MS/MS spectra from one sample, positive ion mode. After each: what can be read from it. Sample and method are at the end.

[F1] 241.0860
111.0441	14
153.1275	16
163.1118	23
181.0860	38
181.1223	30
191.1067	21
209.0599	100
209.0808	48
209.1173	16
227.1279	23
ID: Likely formula C15H12O3 ([M+H]+, ion C15H13O3+). Some main peaks are unassigned, so the spectrum may be mixed. Retention 18.3 min.

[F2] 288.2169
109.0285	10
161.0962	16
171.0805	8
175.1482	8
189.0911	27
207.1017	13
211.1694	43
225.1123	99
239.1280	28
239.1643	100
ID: Likely formula C15H26O4 ([M+NH4]+, ion C15H30NO4+). Some main peaks are unassigned, so the spectrum may be mixed. Retention 18.3 min.

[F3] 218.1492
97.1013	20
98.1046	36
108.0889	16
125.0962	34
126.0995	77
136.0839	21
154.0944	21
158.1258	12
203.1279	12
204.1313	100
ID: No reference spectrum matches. No confident formula. Retention 18.3 min.

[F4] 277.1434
125.0961	30 "C8H13O+"
149.0235	39 "C8H5O3+"
199.1117	28 "C14H15O+ (C2H6O3 lost)"
203.1069	30 "C13H15O2+ (C3H6O2 lost)"
203.1277	97
217.1225	63 "C14H17O2+ (C2H4O2 lost)"
235.1695	36
245.1173	47 "C15H17O3+ (CH4O lost)"
263.1068	62
277.1428	100 "C16H21O4+ precursor"
ID: Composition C16H21O4+; not identified further. Retention 18.3 min.

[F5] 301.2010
95.0856	16 "C7H11+"
107.0856	12 "C8H11+"
111.0441	19 "C6H7O2+"
149.0961	14 "C10H13O+"
191.1070	11
195.1744	21 "C13H23O+"
223.1693	30 "C14H23O2+ (C2H6O3 lost)"
241.1224	15
251.1642	41 "C15H23O3+ (CH6O2 lost)"
269.1748	100 "C15H25O4+ (CH4O lost)"
ID: Likely formula C16H28O5 ([M+H]+, ion C16H29O5+). Retention 18.4 min.

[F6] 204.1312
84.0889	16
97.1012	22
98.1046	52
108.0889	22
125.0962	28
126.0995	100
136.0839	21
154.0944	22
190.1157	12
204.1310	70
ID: Composition C10H19O4+; not identified further. The selected precursor is its M+1 isotope peak. Retention 18.5 min.

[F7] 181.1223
93.0699	8 "C7H9+ (C4H8O2 lost)"
95.0855	5 "C7H11+ (C4H6O2 lost)"
107.0856	10 "C8H11+ (C3H6O2 lost)"
111.0805	7 "C7H11O+ (C4H6O lost)"
121.1012	24 "C9H13+ (C2H4O2 lost)"
123.0805	6 "C8H11O+ (C3H6O lost)"
135.1169	14 "C10H15+ (CH2O2 lost)"
153.1275	10 "C10H17O+ (CO lost)"
163.1118	10 "C11H15O+ (H2O lost)"
181.1223	100 "C11H17O2+ precursor"
ID: [M+H]+ of C11H16O2; best candidate, uncertain: Dihydroactinidiolide, CC1(C)CCCC2(C)OC(=O)C=C12. Retention 18.5 min.
Candidates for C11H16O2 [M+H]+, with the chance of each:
Dihydroactinidiolide, CC1(C)CCCC2(C)OC(=O)C=C12 62%
not listed 38%

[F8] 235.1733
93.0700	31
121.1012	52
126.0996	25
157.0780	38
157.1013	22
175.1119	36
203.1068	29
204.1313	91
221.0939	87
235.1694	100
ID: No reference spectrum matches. No confident formula. Losses from the precursor: CH5N to 204.1313. Retention 18.5 min.

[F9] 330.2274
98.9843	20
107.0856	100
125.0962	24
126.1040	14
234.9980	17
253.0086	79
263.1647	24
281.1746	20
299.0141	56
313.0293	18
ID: Likely formula C17H28O5 ([M+NH4]+, ion C17H32NO5+). Retention 18.6 min.

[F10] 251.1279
137.0962	14 "C9H13O+"
149.0235	12 "C8H5O3+"
163.0755	31 "C10H11O2+ (C4H8O2 lost)"
173.0964	15 "C12H13O+ (C2H6O3 lost)"
191.1068	100 "C12H15O2+ (C2H4O2 lost)"
191.1432	16
201.0911	17 "C13H13O2+ (CH6O2 lost)"
219.1019	34 "C13H15O3+ (CH4O lost)"
219.1381	17
251.1293	13 "C14H19O4+ precursor"
ID: Likely formula C14H18O4 ([M+H]+, ion C14H19O4+). Retention 18.7 min.

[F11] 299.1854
107.0856	100 "C8H11+"
111.0441	99 "C6H7O2+"
125.0963	77 "C8H13O+"
140.0833	73
189.1276	58 "C13H17O+"
199.0731	56
235.1331	62 "C14H19O3+ (C2H8O2 lost)"
241.1436	69 "C13H21O4+ (C3H6O lost)"
249.1490	63 "C15H21O3+ (CH6O2 lost)"
266.9879	90
ID: Likely formula C16H26O5 ([M+H]+, ion C16H27O5+). Retention 18.7 min.

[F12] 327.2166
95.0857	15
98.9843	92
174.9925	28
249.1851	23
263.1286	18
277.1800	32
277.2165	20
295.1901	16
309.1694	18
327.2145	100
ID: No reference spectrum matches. No confident formula. Losses from the precursor: CH4O to 295.1901. Fragments with one fitting formula: 95.0857 C7H11+. Retention 18.8 min.

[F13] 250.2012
71.0493	11 "C4H7O+"
95.0855	17 "C7H11+"
109.1012	29 "C8H13+"
119.0856	25 "C9H11+"
137.0962	100 "C9H13O+"
169.1223	44 "C10H17O2+ (C2H11NO2 lost)"
187.1329	21 "C10H19O3+ (C2H9NO lost)"
201.1487	63 "C11H21O3+ (CH7NO lost)"
218.1175	13
222.1489	11
ID: [M+NH4]+ of C12H24O4; a weak lead is methyl 9,9-dimethoxynonanoate, COC(=O)CCCCCCCC(OC)OC or something close to it. Retention 18.9 min.
Candidates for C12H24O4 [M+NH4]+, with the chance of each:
methyl 9,9-dimethoxynonanoate, COC(=O)CCCCCCCC(OC)OC 16%
not listed 84%

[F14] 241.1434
107.0857	21 "C8H11+"
121.1012	29 "C9H13+"
123.1169	49 "C9H15+"
149.0962	44 "C10H13O+ (C3H8O3 lost)"
163.1482	34 "C12H19+ (CH2O4 lost)"
177.0911	32 "C11H13O2+ (C2H8O2 lost)"
181.1223	29 "C11H17O2+ (C2H4O2 lost)"
191.1432	24
209.1173	20 "C12H17O3+ (CH4O lost)"
209.1537	100
ID: Composition C13H21O4+; not identified further. Retention 19.0 min.

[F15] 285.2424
81.0700	28 "C6H9+"
95.0856	36 "C7H11+"
109.1012	29 "C8H13+"
121.1012	32 "C9H13+"
133.1013	37 "C10H13+"
147.1169	32 "C11H15+"
161.1324	29
217.1953	100 "C16H25+ (CH8O3 lost)"
235.2059	72 "C16H27O+ (CH6O2 lost)"
253.1802	38
ID: Composition C17H33O3+; not identified further. Retention 19.0 min.

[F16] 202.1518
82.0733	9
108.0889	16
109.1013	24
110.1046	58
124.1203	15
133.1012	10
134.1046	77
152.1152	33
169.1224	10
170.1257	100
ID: Composition C11H21O3+; not identified further. The selected precursor is its M+1 isotope peak. Retention 19.1 min.

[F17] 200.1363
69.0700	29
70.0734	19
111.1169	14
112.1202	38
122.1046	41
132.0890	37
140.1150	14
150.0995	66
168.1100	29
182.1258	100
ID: Composition C11H19O3+; not identified further. The selected precursor is its M+1 isotope peak. Retention 19.2 min.

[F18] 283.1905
81.0699	44 "C6H9+"
95.0856	69 "C7H11+"
109.1013	80 "C8H13+"
121.1013	48 "C9H13+"
135.1169	47 "C10H15+"
215.1800	39
233.1538	48 "C15H21O2+ (CH6O2 lost)"
251.1643	61 "C15H23O3+ (CH4O lost)"
251.2007	100
265.1799	41 "C16H25O3+ (H2O lost)"
ID: Composition C16H27O4+; not identified further. Retention 19.4 min.

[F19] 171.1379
69.0700	63 "C5H9+"
81.0699	27 "C6H9+ (C4H10O2 lost)"
93.0699	25 "C7H9+ (C3H10O2 lost)"
95.0855	20 "C7H11+ (C3H8O2 lost)"
97.0648	20 "C6H9O+ (C4H10O lost)"
97.1012	38 "C7H13+ (C3H6O2 lost)"
111.1168	27 "C8H15+ (C2H4O2 lost)"
121.1012	46 "C9H13+ (CH6O2 lost)"
139.1118	100 "C9H15O+ (CH4O lost)"
171.1380	19 "C10H19O2+ precursor"
ID: Tentatively the lipid FA 9:1 methyl ester (C10H18O2, [M+H]+). Retention 19.5 min.

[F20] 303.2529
85.0649	24 "C5H9O+"
95.0856	23 "C7H11+"
109.1013	27 "C8H13+"
115.0391	31 "C5H7O3+"
133.1013	33 "C10H13+"
217.1954	29 "C16H25+ (CH10O4 lost)"
221.1537	32
236.1729	31
253.1807	22
254.1835	100
ID: Tentative composition C17H35O4+. Retention 19.6 min.

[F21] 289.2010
95.0856	42 "C7H11+"
133.1013	32 "C10H13+"
161.1324	50 "C12H17+"
179.1431	35 "C12H19O+"
193.1225	44 "C12H17O2+ (C3H12O3 lost)"
215.1644	60 "C12H23O3+ (C3H6O2 lost)"
222.1574	39
225.1488	37 "C13H21O3+ (C2H8O2 lost)"
243.1745	57
271.1694	100
ID: Composition C15H29O5+; not identified further. Another ion of the same compound would help confirm this. Retention 19.6 min.

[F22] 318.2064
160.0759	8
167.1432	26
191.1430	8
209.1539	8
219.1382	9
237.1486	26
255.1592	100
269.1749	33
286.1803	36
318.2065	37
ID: Tentative composition C19H28NO3+. Retention 19.6 min.

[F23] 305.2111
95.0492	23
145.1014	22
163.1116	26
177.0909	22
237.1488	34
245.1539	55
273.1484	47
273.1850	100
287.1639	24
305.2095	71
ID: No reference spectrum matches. No confident formula. Losses from the precursor: CH4O to 273.1850, C5H8 to 237.1488. Fragments with one fitting formula: 163.1116 C11H15O+, 145.1014 C11H13+, 95.0492 C6H7O+. Retention 19.7 min.

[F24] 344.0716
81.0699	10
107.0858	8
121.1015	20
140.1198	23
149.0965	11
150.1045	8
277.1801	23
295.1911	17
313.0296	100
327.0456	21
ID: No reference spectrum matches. Ranked ion formulas (unconfirmed): C15H19ClNO4S+ (score 0.22, explains 76%). Losses from the precursor: NH3 to 327.0456, CH5N to 313.0296. Fragments with one fitting formula: 121.1015 C9H13+, 107.0858 C8H11+, 81.0699 C6H9+. Retention 19.7 min.

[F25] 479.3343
107.0856	6 "C8H11+"
110.9764	5
121.1017	5 "C9H13+"
145.1013	5 "C11H13+"
179.1066	5 "C11H15O2+"
217.2193	5
251.1619	100 "C13H24NaO3+"
289.1427	7
327.1954	5
447.2023	5
ID: Likely formula C13H24O3 ([2M+Na]+, ion C26H48NaO6+). Another ion of the same compound would help confirm this. Retention 19.7 min.

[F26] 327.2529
93.0700	18 "C7H9+"
111.0805	12 "C7H11O+"
121.1013	100 "C9H13+"
140.1197	35
149.0963	18 "C10H13O+"
154.9353	13
167.1068	28 "C10H15O2+"
182.9303	16
295.0191	13
313.0296	35
ID: Likely formula C19H34O4 ([M+H]+, ion C19H35O4+). Retention 19.8 min.

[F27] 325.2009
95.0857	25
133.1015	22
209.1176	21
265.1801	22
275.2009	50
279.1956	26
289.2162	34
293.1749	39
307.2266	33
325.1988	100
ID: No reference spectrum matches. No confident formula. Losses from the precursor: CH4O to 293.1749, CH2O2 to 279.1956, C2H4O2 to 265.1801. Fragments with one fitting formula: 133.1015 C10H13+, 95.0857 C7H11+. Retention 19.8 min.

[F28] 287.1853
69.0700	47 "C5H9+"
95.0856	47 "C7H11+"
111.1169	100 "C8H15+"
135.1169	51 "C10H15+"
159.1167	50 "C12H15+"
173.1327	63 "C13H17+"
185.1176	49 "C10H17O3+"
195.1380	49 "C12H19O2+ (C3H8O3 lost)"
227.1428	50
241.1434	77 "C13H21O4+ (C2H6O lost)"
ID: Likely formula C15H26O5 ([M+H]+, ion C15H27O5+). Retention 20.1 min.

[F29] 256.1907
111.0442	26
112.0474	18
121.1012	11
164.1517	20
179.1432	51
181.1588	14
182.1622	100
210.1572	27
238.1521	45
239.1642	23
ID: Likely formula C14H22O3 ([M+NH4]+, ion C14H26NO3+). Some main peaks are unassigned, so the spectrum may be mixed. Retention 20.2 min.

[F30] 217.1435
83.0856	43 "C6H11+"
97.1013	53 "C7H13+"
107.0856	40 "C8H11+"
121.1013	42 "C9H13+ (C2H8O4 lost)"
125.0962	85 "C8H13O+ (C3H8O3 lost)"
139.1119	38 "C9H15O+ (C2H6O3 lost)"
149.1327	100
167.1432	47
200.2011	36
203.1279	92 "C10H19O4+ (CH2 lost)"
ID: Likely formula C11H20O4 ([M+H]+, ion C11H21O4+). Retention 20.2 min.

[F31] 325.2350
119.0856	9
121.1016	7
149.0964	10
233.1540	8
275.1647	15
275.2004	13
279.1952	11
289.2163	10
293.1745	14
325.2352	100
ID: Composition C17H34NaO4+; not identified further. Another ion of the same compound would help confirm this. Retention 20.2 min.

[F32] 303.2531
69.0699	27 "C5H9+"
95.0856	30 "C7H11+"
109.1012	36 "C8H13+"
133.1014	33 "C10H13+"
217.1953	50 "C16H25+ (CH10O4 lost)"
235.2063	34 "C16H27O+ (CH8O3 lost)"
236.1729	100
243.1382	30
271.1325	26
271.1683	27
ID: Likely formula C17H34O4 ([M+H]+, ion C17H35O4+). Likely class: Fatty Acyls. Retention 20.3 min.

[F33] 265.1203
95.0856	43 "C7H11+"
109.1013	85 "C8H13+"
119.0857	34 "C9H11+"
121.1010	33 "C9H13+"
137.0963	69 "C9H13O+"
173.0729	33 "C10H14K+ (C3H8O3 lost)"
187.1483	48
205.1588	53
233.1538	100
251.1043	55 "C12H20KO3+ (CH2 lost)"
ID: Composition C13H22KO3+; not identified further. Another ion of the same compound would help confirm this. Retention 20.3 min.

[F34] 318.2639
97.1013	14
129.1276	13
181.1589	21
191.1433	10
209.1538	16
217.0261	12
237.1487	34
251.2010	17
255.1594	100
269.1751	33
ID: Tentative composition C17H36NO4+. Another ion of the same compound would help confirm this. Some main peaks are unassigned, so the spectrum may be mixed. Retention 20.4 min.

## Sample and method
Listed for the study as a whole: Synechococcus, environmental samples
MS platform: Q Exactive HF
Preparation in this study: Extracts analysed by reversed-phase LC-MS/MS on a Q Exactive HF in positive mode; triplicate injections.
Method: positive mode LC-MS/MS, Q Exactive HF
Study: DOM Interlab-LCMS 2021 - Lab24
Tags: InterLab Study, DOM
Repository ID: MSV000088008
